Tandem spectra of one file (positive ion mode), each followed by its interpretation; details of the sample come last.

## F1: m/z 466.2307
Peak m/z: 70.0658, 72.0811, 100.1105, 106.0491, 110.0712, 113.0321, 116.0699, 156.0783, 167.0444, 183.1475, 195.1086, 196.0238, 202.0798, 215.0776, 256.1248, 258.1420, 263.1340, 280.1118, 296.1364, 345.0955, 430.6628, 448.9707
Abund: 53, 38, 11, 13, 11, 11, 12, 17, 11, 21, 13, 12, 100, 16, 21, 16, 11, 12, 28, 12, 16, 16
Fragments with one fitting formula: 116.0699 C5H10NO2+, 106.0491 C3H8NO3+, 72.0811 C4H10N+, 70.0658 C4H8N+.

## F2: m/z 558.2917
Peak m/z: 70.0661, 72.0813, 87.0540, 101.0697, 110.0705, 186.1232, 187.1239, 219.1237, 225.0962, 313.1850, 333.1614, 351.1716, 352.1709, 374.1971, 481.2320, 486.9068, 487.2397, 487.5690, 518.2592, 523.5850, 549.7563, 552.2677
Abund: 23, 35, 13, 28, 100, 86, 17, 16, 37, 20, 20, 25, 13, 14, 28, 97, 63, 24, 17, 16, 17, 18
Fragments with one fitting formula: 101.0697 C4H9N2O+, 87.0540 C3H7N2O+, 72.0813 C4H10N+, 70.0661 C4H8N+.

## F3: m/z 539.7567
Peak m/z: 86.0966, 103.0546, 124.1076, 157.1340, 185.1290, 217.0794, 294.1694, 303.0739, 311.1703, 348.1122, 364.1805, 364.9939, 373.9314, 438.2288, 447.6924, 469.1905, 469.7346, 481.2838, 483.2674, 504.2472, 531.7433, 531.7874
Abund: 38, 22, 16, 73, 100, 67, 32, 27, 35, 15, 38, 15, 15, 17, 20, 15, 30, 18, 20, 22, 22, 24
Fragments with one fitting formula: 157.1340 C8H17N2O+, 103.0546 C8H7+, 86.0966 C5H12N+.

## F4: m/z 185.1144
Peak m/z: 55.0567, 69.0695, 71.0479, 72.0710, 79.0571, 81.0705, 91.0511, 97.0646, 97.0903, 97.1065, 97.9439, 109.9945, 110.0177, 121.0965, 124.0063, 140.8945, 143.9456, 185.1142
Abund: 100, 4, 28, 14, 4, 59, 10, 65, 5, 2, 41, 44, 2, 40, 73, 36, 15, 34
Fragments with one fitting formula: 121.0965 C4H13N2O2+.

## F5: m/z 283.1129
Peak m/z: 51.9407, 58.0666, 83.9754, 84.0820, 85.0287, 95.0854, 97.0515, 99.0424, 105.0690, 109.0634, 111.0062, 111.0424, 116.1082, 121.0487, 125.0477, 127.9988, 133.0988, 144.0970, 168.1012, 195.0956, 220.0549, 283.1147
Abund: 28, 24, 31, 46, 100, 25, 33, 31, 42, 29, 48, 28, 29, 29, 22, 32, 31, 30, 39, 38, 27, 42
Fragments with one fitting formula: 95.0854 C7H11+, 85.0287 C4H5O2+.

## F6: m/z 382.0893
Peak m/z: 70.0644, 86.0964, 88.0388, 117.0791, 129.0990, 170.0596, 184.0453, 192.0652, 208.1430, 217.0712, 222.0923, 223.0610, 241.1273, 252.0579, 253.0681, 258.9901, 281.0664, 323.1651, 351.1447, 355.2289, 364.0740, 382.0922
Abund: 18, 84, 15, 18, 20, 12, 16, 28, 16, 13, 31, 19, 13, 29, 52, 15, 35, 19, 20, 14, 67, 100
Fragments with one fitting formula: 88.0388 C3H6NO2+, 86.0964 C5H12N+, 70.0644 C4H8N+.

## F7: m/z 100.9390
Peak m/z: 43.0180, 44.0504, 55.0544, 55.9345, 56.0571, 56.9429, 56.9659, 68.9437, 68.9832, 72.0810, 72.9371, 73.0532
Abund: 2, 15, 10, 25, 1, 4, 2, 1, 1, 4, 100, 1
Likely inorganic or metal-containing ion.

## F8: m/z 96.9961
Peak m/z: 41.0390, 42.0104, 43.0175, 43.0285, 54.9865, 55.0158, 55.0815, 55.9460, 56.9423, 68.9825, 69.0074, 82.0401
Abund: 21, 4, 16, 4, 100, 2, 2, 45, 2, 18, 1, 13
Likely inorganic or metal-containing ion.

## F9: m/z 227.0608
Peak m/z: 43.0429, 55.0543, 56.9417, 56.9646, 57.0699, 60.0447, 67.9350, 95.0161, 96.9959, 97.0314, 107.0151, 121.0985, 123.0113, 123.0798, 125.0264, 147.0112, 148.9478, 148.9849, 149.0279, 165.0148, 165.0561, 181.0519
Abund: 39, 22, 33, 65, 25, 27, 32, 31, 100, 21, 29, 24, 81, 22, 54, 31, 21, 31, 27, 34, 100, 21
Fragments with one fitting formula: 60.0447 C2H6NO+.

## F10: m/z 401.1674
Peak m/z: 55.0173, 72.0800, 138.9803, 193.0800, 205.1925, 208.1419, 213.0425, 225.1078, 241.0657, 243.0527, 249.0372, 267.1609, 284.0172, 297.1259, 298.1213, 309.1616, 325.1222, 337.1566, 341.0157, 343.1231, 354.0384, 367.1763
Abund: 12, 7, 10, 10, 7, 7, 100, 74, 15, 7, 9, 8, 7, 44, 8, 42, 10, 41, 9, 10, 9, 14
Fragments with one fitting formula: 72.0800 C4H10N+, 55.0173 C3H3O+.

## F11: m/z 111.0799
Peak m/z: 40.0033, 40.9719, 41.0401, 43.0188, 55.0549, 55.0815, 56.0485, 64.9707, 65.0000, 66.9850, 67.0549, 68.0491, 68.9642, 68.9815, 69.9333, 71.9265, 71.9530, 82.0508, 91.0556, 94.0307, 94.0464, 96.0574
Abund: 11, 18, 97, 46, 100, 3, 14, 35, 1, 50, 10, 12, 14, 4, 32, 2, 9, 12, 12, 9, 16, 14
Ion formula probably C7H11O+. This scan alone may not settle the call. Much of the strong signal is not assigned to this ion.

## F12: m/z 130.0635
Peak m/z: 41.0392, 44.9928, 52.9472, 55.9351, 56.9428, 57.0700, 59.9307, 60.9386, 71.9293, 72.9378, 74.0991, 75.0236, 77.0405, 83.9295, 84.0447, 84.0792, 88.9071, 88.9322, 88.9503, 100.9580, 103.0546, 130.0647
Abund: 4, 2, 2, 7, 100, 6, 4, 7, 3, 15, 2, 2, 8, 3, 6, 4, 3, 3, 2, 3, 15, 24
Fragments with one fitting formula: 57.0700 C4H9+.

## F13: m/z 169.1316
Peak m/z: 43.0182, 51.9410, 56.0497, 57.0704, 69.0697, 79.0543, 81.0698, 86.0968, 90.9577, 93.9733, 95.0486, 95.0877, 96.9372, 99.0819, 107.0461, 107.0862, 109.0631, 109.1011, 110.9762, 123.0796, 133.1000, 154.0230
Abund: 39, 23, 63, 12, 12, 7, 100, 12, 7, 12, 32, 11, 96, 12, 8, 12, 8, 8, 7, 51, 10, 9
Fragments with one fitting formula: 109.1011 C8H13+, 86.0968 C5H12N+, 81.0698 C6H9+, 69.0697 C5H9+, 57.0704 C4H9+.

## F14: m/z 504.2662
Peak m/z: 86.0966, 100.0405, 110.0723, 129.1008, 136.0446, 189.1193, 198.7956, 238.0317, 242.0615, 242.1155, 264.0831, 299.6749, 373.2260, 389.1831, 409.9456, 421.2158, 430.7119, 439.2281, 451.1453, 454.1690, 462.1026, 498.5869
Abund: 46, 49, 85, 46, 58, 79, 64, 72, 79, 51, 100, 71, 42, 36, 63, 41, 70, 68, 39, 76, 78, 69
Fragments with one fitting formula: 86.0966 C5H12N+.

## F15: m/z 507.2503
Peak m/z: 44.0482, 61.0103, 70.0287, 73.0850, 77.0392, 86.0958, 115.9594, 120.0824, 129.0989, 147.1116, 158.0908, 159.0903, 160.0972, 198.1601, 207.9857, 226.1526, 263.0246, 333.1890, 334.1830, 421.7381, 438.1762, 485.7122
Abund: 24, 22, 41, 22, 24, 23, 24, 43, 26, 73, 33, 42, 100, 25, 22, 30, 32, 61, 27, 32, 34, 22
Fragments with one fitting formula: 160.0972 C7H14NO3+, 147.1116 C6H15N2O2+, 86.0958 C5H12N+, 77.0392 C6H5+, 70.0287 C3H4NO+, 44.0482 C2H6N+.

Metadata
Organism: Homo sapiens
Acquired on: 6545 Q-TOF LC/MS
Dataset: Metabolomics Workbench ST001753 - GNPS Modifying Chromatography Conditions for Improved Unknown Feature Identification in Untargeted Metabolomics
